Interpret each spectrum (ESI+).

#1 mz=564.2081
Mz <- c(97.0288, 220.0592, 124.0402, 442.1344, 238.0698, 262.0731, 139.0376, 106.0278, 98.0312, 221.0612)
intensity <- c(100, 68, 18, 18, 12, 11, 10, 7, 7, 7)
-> Best ion formula, uncertain: C27H34NO12+. (p = 0.62). RT 268 s.
Annotated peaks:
442.1344 C19H24NO11+
238.0698 C11H12NO5+
220.0592 C11H10NO4+
124.0402 C6H6NO2+
106.0278 C6H4NO+
97.0288 C5H5O2+

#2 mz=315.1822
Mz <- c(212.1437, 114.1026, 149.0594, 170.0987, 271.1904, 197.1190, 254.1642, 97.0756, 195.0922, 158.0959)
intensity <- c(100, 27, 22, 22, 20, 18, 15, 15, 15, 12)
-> Low-mass fragments fit 158.0959 C11H12N+, 114.1026 C5H12N3+, 97.0756 C5H9N2+. Candidate ion formulas, none certain: C17H23N4O2+ (73% of fragment height). RT 270 s.

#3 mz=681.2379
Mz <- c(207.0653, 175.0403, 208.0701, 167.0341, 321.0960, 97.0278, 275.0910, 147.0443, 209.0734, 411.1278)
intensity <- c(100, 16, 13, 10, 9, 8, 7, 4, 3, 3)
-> Best ion formula, uncertain: C32H41O16+. (p = 0.89). RT 276 s.
Annotated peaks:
321.0960 C16H17O7+
275.0910 C15H15O5+
207.0653 C11H11O4+
167.0341 C8H7O4+
97.0278 C5H5O2+

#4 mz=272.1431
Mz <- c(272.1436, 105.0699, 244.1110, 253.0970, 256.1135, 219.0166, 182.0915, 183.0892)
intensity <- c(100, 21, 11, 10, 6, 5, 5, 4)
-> Losses from the precursor: C2H4 to 244.1110. Low-mass fragments fit 105.0699 C8H9+. RT 289 s.

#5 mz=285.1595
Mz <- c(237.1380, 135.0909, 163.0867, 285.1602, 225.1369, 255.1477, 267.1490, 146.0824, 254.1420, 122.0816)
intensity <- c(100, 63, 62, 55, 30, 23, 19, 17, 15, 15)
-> C17H21N2O2+; most likely C17H20N2O2 as [M+H]+. No structure assigned. (p = 0.83). RT 292 s.
Annotated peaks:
285.1602 precursor
267.1490 C17H19N2O+ (loss of H2O)
254.1420 C16H18N2O+•
237.1380 C16H17N2+ (loss of CH4O2)
163.0867 C9H11N2O+
135.0909 C8H11N2+

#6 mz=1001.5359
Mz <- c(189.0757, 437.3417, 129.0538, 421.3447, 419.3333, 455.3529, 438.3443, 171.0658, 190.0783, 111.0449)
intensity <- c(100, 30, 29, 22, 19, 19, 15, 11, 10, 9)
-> C50H81O20+; most likely C50H80O20 as [M+H]+. No structure assigned. (p = 0.73). RT 312 s.
Annotated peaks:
455.3529 C30H47O3+
437.3417 C30H45O2+
421.3447 C30H45O+
189.0757 C8H13O5+
171.0658 C8H11O4+
129.0538 C6H9O3+
111.0449 C6H7O2+

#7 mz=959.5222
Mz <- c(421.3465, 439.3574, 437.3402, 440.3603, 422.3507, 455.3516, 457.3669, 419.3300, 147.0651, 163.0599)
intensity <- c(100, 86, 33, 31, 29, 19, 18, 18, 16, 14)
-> [M+H]+ of C48H78O19; a weak lead is CC1OC(OC2C(O)C3(C)CCC4(C)C(=CCC5C6(C)CCC(OC7OC(C(=O)O)C(O)C(O)C7OC7OC(CO)C(O)C(O)C7O)C(C)(CO)C6CCC54C)C3CC2(C)C)C(O)C(O)C1O or something close to it. (p = 0.51). RT 315 s.
Annotated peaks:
457.3669 C30H49O3+
455.3516 C30H47O3+
439.3574 C30H47O2+
437.3402 C30H45O2+
421.3465 C30H45O+
419.3300 C30H43O+
163.0599 C6H11O5+
147.0651 C6H11O4+

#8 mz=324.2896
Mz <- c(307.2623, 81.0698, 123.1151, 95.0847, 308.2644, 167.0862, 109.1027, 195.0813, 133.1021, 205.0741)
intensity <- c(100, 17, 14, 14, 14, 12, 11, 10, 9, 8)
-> Best ion formula, uncertain: C20H38NO2+. The call may need more than this one scan. (p = 0.58). RT 427 s.
Annotated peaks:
307.2623 C20H35O2+ (loss of NH3)
95.0847 C7H11+
81.0698 C6H9+

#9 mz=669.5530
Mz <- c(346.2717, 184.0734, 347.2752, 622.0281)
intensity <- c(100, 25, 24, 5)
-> Best ion formula, uncertain: C40H74N2NaO4+. (p = 0.76). RT 464 s.
Annotated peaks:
346.2717 C20H37NNaO2+
184.0734 C10H11NNaO+

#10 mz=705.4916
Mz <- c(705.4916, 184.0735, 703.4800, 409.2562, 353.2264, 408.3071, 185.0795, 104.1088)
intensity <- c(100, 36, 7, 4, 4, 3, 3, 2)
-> Candidate ion formulas, none certain: C41H69O9+ (82% of fragment height). RT 478 s.

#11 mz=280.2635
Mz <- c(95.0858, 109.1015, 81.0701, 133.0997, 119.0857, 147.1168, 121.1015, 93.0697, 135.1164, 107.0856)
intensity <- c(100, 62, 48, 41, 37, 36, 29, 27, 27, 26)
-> Tentatively the lipid FA 18:2 amide (C18H33NO, [M+H]+). (p = 0.65). RT 481 s.
Annotated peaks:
147.1168 C11H15+
135.1164 C10H15+
121.1015 C9H13+
119.0857 C9H11+
109.1015 C8H13+
107.0856 C8H11+
95.0858 C7H11+
93.0697 C7H9+
81.0701 C6H9+

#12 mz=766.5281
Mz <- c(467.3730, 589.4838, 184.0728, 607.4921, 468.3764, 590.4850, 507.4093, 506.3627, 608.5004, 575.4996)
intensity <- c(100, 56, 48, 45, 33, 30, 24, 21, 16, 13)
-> Tentatively the lipid PE 34:1;O3 (C39H76NO11P, [M+H]+). (p = 0.51). RT 484 s.
Annotated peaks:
608.5004 C33H71NO6P+
607.4921 C37H67O6+
589.4838 C37H65O5+
467.3730 C28H51O5+
184.0728 C5H15NO4P+

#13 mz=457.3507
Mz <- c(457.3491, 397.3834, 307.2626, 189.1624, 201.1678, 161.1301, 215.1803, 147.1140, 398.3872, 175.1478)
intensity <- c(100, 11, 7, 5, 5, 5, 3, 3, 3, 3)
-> No annotation. RT 514 s.

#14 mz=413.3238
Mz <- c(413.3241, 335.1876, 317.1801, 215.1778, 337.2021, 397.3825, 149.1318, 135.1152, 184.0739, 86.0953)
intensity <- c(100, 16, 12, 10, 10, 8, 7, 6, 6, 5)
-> Low-mass fragments fit 149.1318 C11H17+. RT 514 s.

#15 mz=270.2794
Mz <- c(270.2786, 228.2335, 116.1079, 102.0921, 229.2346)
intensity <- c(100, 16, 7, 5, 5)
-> C17H36NO+; most likely C17H35NO as [M+H]+. No structure assigned. RT 515 s.

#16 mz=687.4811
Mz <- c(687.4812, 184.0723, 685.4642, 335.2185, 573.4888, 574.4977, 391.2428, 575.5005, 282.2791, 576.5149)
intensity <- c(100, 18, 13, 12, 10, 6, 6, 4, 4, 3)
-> Not annotated. RT 539 s.

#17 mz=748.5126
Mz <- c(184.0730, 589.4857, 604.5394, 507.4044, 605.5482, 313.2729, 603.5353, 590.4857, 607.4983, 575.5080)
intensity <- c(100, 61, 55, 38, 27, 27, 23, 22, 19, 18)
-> Best ion formula, uncertain: C39H75NO10P+. RT 543 s.

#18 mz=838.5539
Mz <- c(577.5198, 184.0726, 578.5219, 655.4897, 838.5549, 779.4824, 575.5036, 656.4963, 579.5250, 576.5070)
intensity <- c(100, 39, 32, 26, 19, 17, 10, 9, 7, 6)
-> Tentatively the lipid PS 38:2 (C44H82NO10P, [M+Na]+). Another ion of the same compound would help confirm this. (p = 0.58). RT 546 s.
Annotated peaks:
838.5549 precursor
779.4824 C41H73NaO10P+ (loss of C3H9N)
656.4963 C35H72NNaO6P+
577.5198 C37H69O4+
575.5036 C37H67O4+

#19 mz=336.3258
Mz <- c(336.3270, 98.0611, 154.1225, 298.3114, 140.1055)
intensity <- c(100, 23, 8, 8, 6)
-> Composition C22H42NO+; not identified further. RT 573 s.

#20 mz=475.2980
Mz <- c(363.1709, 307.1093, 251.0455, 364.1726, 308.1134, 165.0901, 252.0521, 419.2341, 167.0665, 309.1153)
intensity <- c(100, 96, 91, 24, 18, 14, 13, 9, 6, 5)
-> C28H44O4P+; most likely C28H43O4P as [M+H]+. No structure assigned. Class: Organic phosphoric acids and derivatives. (p = 0.90). RT 630 s.
Annotated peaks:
419.2341 C24H36O4P+ (loss of C4H8)
363.1709 C20H28O4P+
307.1093 C16H20O4P+
251.0455 C12H12O4P+
Ranked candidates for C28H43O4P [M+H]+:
bis(2,4-ditert-butylphenyl) hydrogen phosphate, CC(C)(C)c1ccc(OP(=O)(O)Oc2ccc(C(C)(C)C)cc2C(C)(C)C)c(C(C)(C)C)c1 0.30
bis(2,6-ditert-butylphenyl) hydrogen phosphate, CC(C)(C)c1cccc(C(C)(C)C)c1OP(=O)(O)Oc1c(C(C)(C)C)cccc1C(C)(C)C 0.07
CC(C)(C)CC(C)(C)c1ccc(OP(=O)(O)Oc2ccc(C(C)(C)CC(C)(C)C)cc2)cc1 0.04
bis(3,5-ditert-butylphenyl) hydrogen phosphate, CC(C)(C)c1cc(OP(=O)(O)Oc2cc(C(C)(C)C)cc(C(C)(C)C)c2)cc(C(C)(C)C)c1 0.03
not listed 0.56

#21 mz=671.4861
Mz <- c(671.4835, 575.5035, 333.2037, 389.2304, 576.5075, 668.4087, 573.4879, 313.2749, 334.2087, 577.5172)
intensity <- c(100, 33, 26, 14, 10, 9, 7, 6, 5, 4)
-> Best ion formula, uncertain: C39H68NaO7+. (p = 0.56). RT 639 s.
Annotated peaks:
671.4835 precursor
575.5035 C37H67O4+ (loss of C2HNaO3)
573.4879 C37H65O4+ (loss of C2H3NaO3)
333.2037 C18H30NaO4+

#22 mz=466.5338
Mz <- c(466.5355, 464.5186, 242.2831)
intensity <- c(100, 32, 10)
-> Composition C32H68N+; not identified further. RT 719 s.

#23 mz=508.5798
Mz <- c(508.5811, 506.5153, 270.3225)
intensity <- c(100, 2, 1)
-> Best ion formula, uncertain: C35H74N+. A better scan would help confirm this. RT 781 s.

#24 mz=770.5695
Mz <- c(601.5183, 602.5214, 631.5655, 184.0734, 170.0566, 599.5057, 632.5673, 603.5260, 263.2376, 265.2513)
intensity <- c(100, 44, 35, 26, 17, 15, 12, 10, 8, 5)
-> C43H81NO8P+; most likely C43H80NO8P as [M+H]+. No structure assigned. (p = 0.94). RT 788 s.
Annotated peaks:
631.5655 C41H75O4+
601.5183 C39H69O4+
265.2513 C18H33O+
263.2376 C18H31O+
184.0734 C5H15NO4P+
170.0566 C4H13NO4P+
Ranked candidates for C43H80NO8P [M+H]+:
PE-NMe2(18:2(9Z,12Z)/18:1(9Z)), CCCCCC=CCC=CCCCCCCCC(=O)OCC(COP(=O)(O)OCCN(C)C)OC(=O)CCCCCCCC=CCCCCCCCC 0.20
not listed 0.80

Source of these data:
Source given for the study: food metagenome
Acquired on: maXis
Preparation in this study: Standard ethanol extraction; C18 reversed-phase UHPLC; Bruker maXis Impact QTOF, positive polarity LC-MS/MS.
Study design: Global FoodOmics survey of grain, nut, seed and legume foods, each extracted with ethanol and profiled by untargeted LC-MS/MS. The runs compare food types; no intervention is applied.
Extract: ethanol
Method: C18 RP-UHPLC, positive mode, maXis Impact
Dataset: GFOP - Food - Plate11 grain nut
Keywords: Global FoodOmics, GFOP, food, grain, nut, metabolome
Accession: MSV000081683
